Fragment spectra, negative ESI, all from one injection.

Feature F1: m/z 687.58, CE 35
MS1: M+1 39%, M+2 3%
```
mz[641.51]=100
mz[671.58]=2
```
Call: Reads as inorganic or metal-containing ion. This scan alone may not settle the call. (p = 0.78). Observed at 56.6 min.

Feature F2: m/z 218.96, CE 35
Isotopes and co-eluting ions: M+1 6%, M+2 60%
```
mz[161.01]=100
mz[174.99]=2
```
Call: Ion formula C8H5Cl2O3-; adduct and structure open. This scan alone may not settle the call. Observed at 56.6 min.

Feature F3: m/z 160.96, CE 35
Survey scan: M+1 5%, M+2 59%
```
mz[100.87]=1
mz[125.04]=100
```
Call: Ion formula C6H3Cl2O-; adduct and structure open. This scan alone may not settle the call. Observed at 56.6 min.

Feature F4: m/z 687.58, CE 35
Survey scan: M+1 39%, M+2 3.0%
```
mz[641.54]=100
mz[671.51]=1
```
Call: Reads as inorganic or metal-containing ion. This scan alone may not settle the call. (p = 0.78). Observed at 56.6 min.

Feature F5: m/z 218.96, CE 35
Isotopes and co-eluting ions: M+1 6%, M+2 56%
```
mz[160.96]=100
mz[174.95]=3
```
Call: Tentatively 2,4-Dichlorophenoxyacetic acid, O=C(O)COc1ccc(Cl)cc1Cl (C8H6Cl2O3, [M-H]-). Observed at 56.6 min.

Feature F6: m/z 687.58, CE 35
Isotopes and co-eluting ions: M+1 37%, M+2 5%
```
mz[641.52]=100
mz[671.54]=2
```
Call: Reads as inorganic or metal-containing ion. This scan alone may not settle the call. (p = 0.78). Observed at 56.6 min.

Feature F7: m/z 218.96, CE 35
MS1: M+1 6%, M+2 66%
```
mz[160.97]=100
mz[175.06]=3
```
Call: Tentative composition C8H5Cl2O3-. This scan alone may not settle the call. Observed at 56.6 min.

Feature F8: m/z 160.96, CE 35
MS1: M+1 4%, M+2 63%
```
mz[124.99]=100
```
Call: Ion formula C6H3Cl2O-; adduct and structure open. This scan alone may not settle the call. Observed at 56.6 min.

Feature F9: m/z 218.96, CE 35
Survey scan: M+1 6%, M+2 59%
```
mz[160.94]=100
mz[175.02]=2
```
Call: Ion formula C8H5Cl2O3-; adduct and structure open. This scan alone may not settle the call. Observed at 56.6 min.

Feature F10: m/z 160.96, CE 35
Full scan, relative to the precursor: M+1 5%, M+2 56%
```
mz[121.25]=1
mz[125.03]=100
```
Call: Ion formula C6H3Cl2O-; adduct and structure open. This scan alone may not settle the call. Observed at 56.7 min.

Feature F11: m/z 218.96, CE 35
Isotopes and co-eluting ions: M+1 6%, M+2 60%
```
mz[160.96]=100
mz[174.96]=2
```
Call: Ion formula C8H5Cl2O3-; adduct and structure open. This scan alone may not settle the call. Observed at 56.7 min.

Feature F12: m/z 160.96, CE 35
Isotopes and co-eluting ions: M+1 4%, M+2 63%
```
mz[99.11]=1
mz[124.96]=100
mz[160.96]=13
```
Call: Ion formula C6H3Cl2O-; adduct and structure open. This scan alone may not settle the call. Observed at 56.7 min.

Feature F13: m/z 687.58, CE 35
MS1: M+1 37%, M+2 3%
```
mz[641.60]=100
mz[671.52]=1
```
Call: Reads as inorganic or metal-containing ion. This scan alone may not settle the call. (p = 0.78). Observed at 56.7 min.

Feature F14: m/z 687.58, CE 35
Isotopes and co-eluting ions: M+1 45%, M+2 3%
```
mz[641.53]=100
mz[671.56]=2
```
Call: Reads as inorganic or metal-containing ion. This scan alone may not settle the call. (p = 0.78). Observed at 56.7 min.

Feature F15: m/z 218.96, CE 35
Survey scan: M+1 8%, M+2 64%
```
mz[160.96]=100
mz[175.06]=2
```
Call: Ion formula C8H5Cl2O3-; adduct and structure open. This scan alone may not settle the call. Observed at 56.7 min.

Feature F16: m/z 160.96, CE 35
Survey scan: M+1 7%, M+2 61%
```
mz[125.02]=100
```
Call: Tentative composition C6H3Cl2O-. May be an in-source fragment. Observed at 56.7 min.

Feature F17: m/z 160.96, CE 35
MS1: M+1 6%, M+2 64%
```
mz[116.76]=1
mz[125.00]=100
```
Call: Ion formula C6H3Cl2O-; adduct and structure open. May be an in-source fragment. Observed at 56.8 min.

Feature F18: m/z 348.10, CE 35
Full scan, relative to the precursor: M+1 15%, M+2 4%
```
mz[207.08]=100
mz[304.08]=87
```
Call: Tentatively Ampicillin, CC1(C)SC2C(NC(=O)C(N)c3ccccc3)C(=O)N2C1C(=O)O or a related isomer (C16H19N3O4S, [M-H]-). This scan alone may not settle the call. (p = 0.56). Observed at 56.8 min.
Chance of each structure for C16H19N3O4S [M-H]-: Ampicillin, CC1(C)SC2C(NC(=O)C(N)c3ccccc3)C(=O)N2C1C(=O)O (56%) | CC1(C)SC2CN(NC(=O)Cc3ccccc3)C(=O)N2C1C(=O)O (3%) | CC1(C(=O)O)CSC2C(NC(=O)C(N)c3ccccc3)C(=O)N2C1 (3%) | not listed (38%)

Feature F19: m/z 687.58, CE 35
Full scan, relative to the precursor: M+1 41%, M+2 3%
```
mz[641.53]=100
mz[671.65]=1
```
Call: Reads as inorganic or metal-containing ion. This scan alone may not settle the call. (p = 0.78). Observed at 56.8 min.

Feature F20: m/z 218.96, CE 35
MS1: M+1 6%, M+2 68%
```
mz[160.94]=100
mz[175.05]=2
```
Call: Ion formula C8H5Cl2O3-; adduct and structure open. This scan alone may not settle the call. Observed at 56.8 min.

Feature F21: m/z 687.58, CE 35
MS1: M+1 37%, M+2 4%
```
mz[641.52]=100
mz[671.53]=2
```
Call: Reads as inorganic or metal-containing ion. This scan alone may not settle the call. (p = 0.78). Observed at 56.8 min.

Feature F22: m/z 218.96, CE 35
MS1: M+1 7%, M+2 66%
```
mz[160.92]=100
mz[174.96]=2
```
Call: Ion formula C8H5Cl2O3-; adduct and structure open. This scan alone may not settle the call. Observed at 56.8 min.

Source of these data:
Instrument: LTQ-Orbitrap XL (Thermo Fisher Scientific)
Run details: blank injection
Project: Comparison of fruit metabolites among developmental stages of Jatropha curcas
